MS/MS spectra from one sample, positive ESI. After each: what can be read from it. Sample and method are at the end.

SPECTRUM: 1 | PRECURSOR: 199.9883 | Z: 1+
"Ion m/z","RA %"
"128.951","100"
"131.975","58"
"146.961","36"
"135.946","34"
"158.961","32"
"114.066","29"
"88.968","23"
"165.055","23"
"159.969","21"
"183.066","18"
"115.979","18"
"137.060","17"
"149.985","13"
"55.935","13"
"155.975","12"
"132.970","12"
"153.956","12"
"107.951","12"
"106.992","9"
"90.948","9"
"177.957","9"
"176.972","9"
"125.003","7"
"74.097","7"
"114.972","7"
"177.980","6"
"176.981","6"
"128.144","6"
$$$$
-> Likely inorganic or metal-containing ion. Elutes at 57 s.

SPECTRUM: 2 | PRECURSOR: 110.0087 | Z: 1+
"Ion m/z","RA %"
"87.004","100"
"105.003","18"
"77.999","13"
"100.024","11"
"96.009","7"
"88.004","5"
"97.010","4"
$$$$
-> Reads as magnesium adduct ion (MgC3H4NO2+). Elutes at 62 s.

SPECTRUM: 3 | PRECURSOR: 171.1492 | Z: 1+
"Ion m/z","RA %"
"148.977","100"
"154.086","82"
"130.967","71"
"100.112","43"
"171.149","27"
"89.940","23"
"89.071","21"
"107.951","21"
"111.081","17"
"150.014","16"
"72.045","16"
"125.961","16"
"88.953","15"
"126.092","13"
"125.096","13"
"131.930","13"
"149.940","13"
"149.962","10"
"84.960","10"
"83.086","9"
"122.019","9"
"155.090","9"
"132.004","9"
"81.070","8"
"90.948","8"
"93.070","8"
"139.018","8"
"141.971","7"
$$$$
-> Tentative composition C9H19N2O+. This scan alone may not settle the call. Some main peaks are unassigned, so the spectrum may be mixed. Elutes at 81 s.

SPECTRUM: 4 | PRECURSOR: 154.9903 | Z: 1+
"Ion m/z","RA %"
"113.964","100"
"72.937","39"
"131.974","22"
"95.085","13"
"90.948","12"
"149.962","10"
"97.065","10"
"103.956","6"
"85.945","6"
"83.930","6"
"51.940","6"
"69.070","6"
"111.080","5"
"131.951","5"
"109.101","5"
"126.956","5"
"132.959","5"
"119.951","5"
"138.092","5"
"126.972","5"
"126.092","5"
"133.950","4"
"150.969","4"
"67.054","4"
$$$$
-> Likely inorganic or metal-containing ion. Elutes at 73 s.

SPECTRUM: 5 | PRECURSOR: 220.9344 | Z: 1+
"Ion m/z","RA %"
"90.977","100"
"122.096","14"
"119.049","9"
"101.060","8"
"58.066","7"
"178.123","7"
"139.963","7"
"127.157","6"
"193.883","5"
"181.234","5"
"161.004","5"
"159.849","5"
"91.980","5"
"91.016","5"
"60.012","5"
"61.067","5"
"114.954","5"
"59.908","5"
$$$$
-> Likely inorganic or metal-containing ion. This scan alone may not settle the call. Elutes at 74 s.

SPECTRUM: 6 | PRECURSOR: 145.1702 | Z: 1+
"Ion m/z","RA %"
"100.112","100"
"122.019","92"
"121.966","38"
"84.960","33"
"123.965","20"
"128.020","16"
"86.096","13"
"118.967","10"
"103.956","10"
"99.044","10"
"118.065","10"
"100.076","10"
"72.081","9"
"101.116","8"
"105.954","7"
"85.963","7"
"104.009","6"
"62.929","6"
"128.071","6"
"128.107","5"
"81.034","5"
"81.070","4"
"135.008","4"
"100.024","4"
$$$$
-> C8H21N2+; most likely C8H20N2 as [M+H]+. No structure assigned. Some main peaks are unassigned, so the spectrum may be mixed. Elutes at 60 s.

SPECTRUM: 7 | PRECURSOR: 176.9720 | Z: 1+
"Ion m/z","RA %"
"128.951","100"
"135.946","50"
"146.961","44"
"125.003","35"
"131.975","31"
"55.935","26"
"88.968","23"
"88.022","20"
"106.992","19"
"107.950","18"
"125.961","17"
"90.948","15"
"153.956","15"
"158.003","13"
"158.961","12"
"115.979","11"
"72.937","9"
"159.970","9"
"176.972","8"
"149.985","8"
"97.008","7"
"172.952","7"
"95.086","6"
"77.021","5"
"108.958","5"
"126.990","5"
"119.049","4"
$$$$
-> Likely inorganic or metal-containing ion. Elutes at 70 s.

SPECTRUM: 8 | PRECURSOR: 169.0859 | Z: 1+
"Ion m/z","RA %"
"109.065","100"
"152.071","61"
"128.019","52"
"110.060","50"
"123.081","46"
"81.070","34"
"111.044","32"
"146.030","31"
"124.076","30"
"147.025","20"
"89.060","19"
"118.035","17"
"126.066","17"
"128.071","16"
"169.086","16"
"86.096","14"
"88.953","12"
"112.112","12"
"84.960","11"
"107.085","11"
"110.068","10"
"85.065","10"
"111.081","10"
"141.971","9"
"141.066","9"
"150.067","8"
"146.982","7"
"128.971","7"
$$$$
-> Losses from the precursor: CH2O2 to 123.081, C2H4O2 to 109.065. Small ions: 141.066 C6H9N2O2+, 128.071 C6H10NO2+, 126.066 C5H8N3O+, 124.076 C7H10NO+, 123.081 C8H11O+, 111.081 C7H11O+, 111.044 C6H7O2+, 110.060 C6H8NO+, 109.065 C7H9O+, 107.085 C8H11+, 89.060 C4H9O2+, 85.065 C5H9O+, 81.070 C6H9+. No formula scored well. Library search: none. Elutes at 59 s.

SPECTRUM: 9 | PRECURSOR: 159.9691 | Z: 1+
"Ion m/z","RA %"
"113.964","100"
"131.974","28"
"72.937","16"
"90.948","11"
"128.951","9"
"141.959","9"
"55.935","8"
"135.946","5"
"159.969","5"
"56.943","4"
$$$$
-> Likely inorganic or metal-containing ion. Elutes at 72 s.

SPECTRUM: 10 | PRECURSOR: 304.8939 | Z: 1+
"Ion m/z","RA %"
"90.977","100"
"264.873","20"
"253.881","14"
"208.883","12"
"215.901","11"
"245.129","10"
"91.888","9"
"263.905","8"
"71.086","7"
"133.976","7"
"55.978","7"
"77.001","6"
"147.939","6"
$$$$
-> Likely inorganic or metal-containing ion. Elutes at 75 s.

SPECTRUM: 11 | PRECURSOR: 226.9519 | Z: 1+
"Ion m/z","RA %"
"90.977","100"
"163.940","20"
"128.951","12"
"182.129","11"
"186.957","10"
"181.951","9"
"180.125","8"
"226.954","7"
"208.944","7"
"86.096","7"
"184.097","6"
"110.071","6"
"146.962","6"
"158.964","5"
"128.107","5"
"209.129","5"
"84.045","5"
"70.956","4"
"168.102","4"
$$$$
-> Likely inorganic or metal-containing ion. Elutes at 57 s.

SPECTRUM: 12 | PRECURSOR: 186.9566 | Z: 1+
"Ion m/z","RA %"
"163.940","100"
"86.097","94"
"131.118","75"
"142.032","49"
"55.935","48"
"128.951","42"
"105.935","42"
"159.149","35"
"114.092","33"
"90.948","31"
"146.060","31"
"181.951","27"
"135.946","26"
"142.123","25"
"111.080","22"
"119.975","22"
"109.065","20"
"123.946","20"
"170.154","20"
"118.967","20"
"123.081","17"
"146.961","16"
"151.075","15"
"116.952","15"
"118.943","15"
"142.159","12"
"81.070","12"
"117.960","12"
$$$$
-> Reads as iron adduct ion (FeC4H5NO4+). Elutes at 68 s.

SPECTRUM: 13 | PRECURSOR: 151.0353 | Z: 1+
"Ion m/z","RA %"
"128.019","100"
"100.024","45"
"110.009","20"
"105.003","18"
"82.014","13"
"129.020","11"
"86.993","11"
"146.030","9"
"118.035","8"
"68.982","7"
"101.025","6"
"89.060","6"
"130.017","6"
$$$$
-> Reads as magnesium adduct ion (MgC5H7N2O2+). Elutes at 71 s.

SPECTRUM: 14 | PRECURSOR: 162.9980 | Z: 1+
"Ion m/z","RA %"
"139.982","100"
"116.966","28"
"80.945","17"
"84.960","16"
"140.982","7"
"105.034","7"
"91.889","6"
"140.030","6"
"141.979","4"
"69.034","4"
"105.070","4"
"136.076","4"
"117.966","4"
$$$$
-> Likely inorganic or metal-containing ion. Elutes at 69 s.

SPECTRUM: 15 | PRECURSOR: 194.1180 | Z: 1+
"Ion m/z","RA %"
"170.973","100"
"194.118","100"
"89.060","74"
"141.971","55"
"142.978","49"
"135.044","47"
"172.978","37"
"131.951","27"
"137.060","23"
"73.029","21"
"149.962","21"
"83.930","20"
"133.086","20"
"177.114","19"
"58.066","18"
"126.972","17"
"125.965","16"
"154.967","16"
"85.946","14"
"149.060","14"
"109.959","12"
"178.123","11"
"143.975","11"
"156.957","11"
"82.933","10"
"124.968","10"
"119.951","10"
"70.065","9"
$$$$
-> Tentative composition C11H16NO2+. This scan alone may not settle the call. Some main peaks are unassigned, so the spectrum may be mixed. Elutes at 75 s.

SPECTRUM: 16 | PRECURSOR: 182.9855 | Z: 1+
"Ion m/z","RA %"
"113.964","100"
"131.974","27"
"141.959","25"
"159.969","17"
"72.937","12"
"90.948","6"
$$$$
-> Likely inorganic or metal-containing ion. Elutes at 86 s.

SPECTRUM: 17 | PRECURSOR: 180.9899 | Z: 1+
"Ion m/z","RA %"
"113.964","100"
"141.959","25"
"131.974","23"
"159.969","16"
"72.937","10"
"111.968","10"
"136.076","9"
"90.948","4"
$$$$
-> Likely inorganic or metal-containing ion. Elutes at 75 s.

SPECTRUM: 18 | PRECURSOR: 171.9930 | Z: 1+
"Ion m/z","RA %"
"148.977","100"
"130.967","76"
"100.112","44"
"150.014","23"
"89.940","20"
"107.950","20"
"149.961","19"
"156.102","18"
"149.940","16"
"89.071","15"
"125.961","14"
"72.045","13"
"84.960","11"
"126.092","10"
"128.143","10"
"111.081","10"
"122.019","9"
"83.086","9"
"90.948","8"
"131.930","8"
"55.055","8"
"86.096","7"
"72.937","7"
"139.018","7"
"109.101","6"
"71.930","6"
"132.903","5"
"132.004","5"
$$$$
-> Likely inorganic or metal-containing ion. This scan alone may not settle the call. Elutes at 71 s.

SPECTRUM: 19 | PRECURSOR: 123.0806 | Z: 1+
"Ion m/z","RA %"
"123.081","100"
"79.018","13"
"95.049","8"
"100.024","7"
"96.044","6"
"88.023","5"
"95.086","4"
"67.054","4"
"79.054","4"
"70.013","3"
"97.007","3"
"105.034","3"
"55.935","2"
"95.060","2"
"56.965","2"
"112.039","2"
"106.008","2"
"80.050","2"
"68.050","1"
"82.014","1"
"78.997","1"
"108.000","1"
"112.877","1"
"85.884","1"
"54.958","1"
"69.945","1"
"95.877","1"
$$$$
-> C8H11O+; most likely C8H10O as [M+H]+. No structure assigned. Elutes at 61 s.

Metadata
Organism: Homo sapiens
Instrument: Q Exactive
Study design: Stool metabolomics of people with schizophrenia in an aging study, measured by untargeted LC-MS in positive mode across two plates.
Clinical group: schizophrenia
Material: stool
Method: positive mode, Q Exactive
Project: Schizophrenia and aging study
Keywords: Metabolomics, Stool, LC/MS
MassIVE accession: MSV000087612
